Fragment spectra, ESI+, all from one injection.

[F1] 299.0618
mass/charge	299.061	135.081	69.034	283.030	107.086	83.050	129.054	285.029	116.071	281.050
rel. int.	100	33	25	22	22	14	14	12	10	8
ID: Small ions: 69.034 C4H5O+. Retention 2.5 min.

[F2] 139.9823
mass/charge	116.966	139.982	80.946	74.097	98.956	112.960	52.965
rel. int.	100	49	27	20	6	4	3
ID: Reads as inorganic or metal-containing ion. Retention 2.8 min.

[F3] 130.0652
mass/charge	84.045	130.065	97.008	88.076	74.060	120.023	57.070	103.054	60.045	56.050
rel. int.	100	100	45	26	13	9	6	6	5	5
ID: Tentative composition C9H8N+. Some main peaks are unassigned, so the spectrum may be mixed. Retention 2.7 min.

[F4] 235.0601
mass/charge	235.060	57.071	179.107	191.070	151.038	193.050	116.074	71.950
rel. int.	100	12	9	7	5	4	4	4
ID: Tentative composition C12H11O5+. Retention 2.5 min.

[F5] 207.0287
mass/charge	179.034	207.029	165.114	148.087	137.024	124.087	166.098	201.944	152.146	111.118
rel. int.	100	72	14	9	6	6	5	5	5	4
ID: Ion C10H7O5+, likely [M+H]+ of C10H6O5; structure open. Retention 2.8 min.
Peaks: 137.024 = C7H5O3+ (C3H2O2 lost); 179.034 = C9H7O4+ (CO lost); 207.029 = precursor
Candidates for C10H6O5 [M+H]+, with the chance of each: Flaviolin, O=C1C=C(O)c2c(O)cc(O)cc2C1=O, p=0.13; 5,8-dihydroxynaphthalene-1,2,4-trione, O=C1CC(=O)c2c(O)ccc(O)c2C1=O, p=0.06; not listed, p=0.81

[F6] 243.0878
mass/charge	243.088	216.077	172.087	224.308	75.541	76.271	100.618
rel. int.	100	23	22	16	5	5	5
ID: Tentatively lumichrome, Cc1cc2nc3[nH]c(=O)[nH]c(=O)c3nc2cc1C (C12H10N4O2, [M+H]+). Class: Pteridines and derivatives. This scan alone may not settle the call. Retention 2.8 min.
Peaks: 172.087 = C10H10N3+ (C2HNO2 lost); 216.077 = C11H10N3O2+ (HCN lost); 243.088 = precursor
Candidates for C12H10N4O2 [M+H]+, with the chance of each: lumichrome, Cc1cc2nc3[nH]c(=O)[nH]c(=O)c3nc2cc1C, p=0.50; 9,10-dimethylbenzo[g]pteridine-2,4-dione, Cc1cccc2nc3c(=O)[nH]c(=O)nc-3n(C)c12, p=0.07; 6,9-dimethyl-1H-benzo[g]pteridine-2,4-dione, Cc1ccc(C)c2nc3c(=O)[nH]c(=O)[nH]c3nc12, p=0.03; not listed, p=0.40

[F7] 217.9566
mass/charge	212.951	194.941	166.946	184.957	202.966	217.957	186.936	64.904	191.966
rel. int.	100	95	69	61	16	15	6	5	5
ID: Reads as inorganic or metal-containing ion. Retention 2.9 min.

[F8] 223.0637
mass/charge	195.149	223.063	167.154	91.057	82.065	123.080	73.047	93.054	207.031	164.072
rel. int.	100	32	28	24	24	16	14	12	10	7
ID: Reads as siloxane background ion. This scan alone may not settle the call. Retention 2.8 min.

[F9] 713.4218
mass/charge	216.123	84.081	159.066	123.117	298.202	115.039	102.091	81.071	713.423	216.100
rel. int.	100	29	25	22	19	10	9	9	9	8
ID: Tentative composition C36H61N2O12+. Retention 2.5 min.
Peaks: 81.071 = C6H9+; 84.081 = C5H10N+; 102.091 = C5H12NO+; 115.039 = C5H7O3+; 123.117 = C9H15+; 159.066 = C7H11O4+; 216.123 = C10H18NO4+; 298.202 = C16H28NO4+; 713.423 = precursor

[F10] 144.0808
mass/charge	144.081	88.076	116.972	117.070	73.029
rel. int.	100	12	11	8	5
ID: Tentative composition C10H10N+. Retention 2.6 min.

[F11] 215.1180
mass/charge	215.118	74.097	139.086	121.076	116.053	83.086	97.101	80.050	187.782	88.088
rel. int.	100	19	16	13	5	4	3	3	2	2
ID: Ion C13H15N2O+, likely [M+H]+ of C13H14N2O; structure open. Retention 2.7 min.
Peaks: 80.050 = C5H6N+; 83.086 = C6H11+; 121.076 = C7H9N2+ (C6H6O lost); 139.086 = C7H11N2O+ (C6H4 lost); 215.118 = precursor
Candidates for C13H14N2O [M+H]+, with the chance of each: 4-[(5,6-dimethylpyrazin-2-yl)methyl]phenol, Cc1ncc(Cc2ccc(O)cc2)nc1C, p=0.11; Cc1cnc(C)c(Cc2ccc(O)cc2)n1 (in silico), p=0.05; not listed, p=0.84

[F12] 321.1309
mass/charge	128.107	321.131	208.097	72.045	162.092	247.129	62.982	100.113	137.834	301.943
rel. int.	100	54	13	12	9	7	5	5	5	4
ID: Small ions: 128.107 C7H14NO+. Retention 2.4 min.

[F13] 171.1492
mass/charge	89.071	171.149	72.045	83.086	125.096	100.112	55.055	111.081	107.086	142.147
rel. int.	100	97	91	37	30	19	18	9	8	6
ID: Tentatively 3-Cyclohexyl-1,1-dimethylurea, CN(C)C(=O)NC1CCCCC1 or a related isomer (C9H18N2O, [M+H]+). Retention 2.4 min.
Peaks: 55.055 = C4H7+; 72.045 = C3H6NO+ (C6H13N lost); 83.086 = C6H11+ (C3H8N2O lost); 89.071 = C3H9N2O+ (C6H10 lost); 100.112 = C6H14N+ (C3H5NO lost); 107.086 = C8H11+ (CH8N2O lost); 111.081 = C7H11O+ (C2H8N2 lost); 125.096 = C8H13O+ (CH6N2 lost); 171.149 = precursor
Candidates for C9H18N2O [M+H]+, with the chance of each: 3-Cyclohexyl-1,1-dimethylurea, CN(C)C(=O)NC1CCCCC1, p=0.32; not listed, p=0.68

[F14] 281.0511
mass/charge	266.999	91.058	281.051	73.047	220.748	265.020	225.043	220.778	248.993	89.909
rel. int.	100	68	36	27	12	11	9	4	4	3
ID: Reads as siloxane background ion. Retention 2.6 min.

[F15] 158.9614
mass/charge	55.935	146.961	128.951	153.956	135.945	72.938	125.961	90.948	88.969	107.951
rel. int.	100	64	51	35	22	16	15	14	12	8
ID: Reads as inorganic or metal-containing ion. Retention 2.6 min.

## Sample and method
Organisms in the study include: Botrytis cinerea, Bacillus subtilis
Instrument: Q Exactive HF
This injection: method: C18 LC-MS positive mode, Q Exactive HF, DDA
Title: Botrytis-Bacillus - Interaction
